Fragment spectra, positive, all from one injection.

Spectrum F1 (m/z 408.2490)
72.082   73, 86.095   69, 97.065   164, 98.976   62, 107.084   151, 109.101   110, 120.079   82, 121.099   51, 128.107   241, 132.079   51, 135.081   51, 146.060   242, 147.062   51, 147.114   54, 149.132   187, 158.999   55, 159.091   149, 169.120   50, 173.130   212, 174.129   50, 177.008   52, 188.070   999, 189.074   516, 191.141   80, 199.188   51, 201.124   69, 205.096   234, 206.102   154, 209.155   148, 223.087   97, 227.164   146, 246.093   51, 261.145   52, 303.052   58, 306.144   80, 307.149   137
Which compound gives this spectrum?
Ion C21H34N3O5+, likely [M+H]+ of C21H33N3O5; structure open. A better scan would help confirm this. (p = 0.76). RT = 3.6 min.
Structure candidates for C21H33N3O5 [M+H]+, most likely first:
Tyr-Leu-Leu, CC(C)CC(NC(=O)C(CC(C)C)NC(=O)C(N)Cc1ccc(O)cc1)C(=O)O: 0.12
Neurotensin 11-13, CCC(C)C(NC(=O)C(N)Cc1ccc(O)cc1)C(=O)NC(CC(C)C)C(=O)O: 0.04
Tyr-Leu-Ile, CCC(C)C(NC(=O)C(CC(C)C)NC(=O)C(N)Cc1ccc(O)cc1)C(=O)O: 0.03
other: 0.81
Peak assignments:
m/z 97.065 C6H9O+
m/z 109.101 C8H13+
m/z 128.107 C7H14NO+
m/z 135.081 C9H11O+
m/z 146.060 C9H8NO+
m/z 149.132 C11H17+
m/z 159.091 C10H11N2+
m/z 188.070 C11H10NO2+
m/z 205.096 C11H13N2O2+
m/z 206.102 C8H16NO5+
m/z 223.087 C14H11N2O+ (loss of C7H23NO4)
m/z 227.164 C13H23O3+ (loss of C8H11N3O2)
m/z 306.144 C15H20N3O4+ (loss of C6H14O)

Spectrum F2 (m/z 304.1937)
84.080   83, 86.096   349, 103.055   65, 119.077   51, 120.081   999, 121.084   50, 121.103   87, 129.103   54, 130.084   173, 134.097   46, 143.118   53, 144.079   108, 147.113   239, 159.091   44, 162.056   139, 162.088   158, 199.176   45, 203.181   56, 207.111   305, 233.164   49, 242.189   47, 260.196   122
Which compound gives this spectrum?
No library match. No formula scored well. Small ions: 147.113 C6H15N2O2+, 86.096 C5H12N+. RT = 3.6 min

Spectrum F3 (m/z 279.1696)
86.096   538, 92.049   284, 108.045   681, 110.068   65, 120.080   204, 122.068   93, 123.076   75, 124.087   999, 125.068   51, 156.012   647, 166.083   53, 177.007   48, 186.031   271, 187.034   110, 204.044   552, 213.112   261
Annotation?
Ion formula probably C15H23N2O3+. Some main peaks are unassigned, so the spectrum may be mixed. RT = 3.5 min

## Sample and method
Source: Acinonyx jubatus
Acquired on: maXis
This injection: material: feces; health: healthy; treatment: diet change to new meat diet; time: Day 7; method: C18 positive ESI maXis
Study: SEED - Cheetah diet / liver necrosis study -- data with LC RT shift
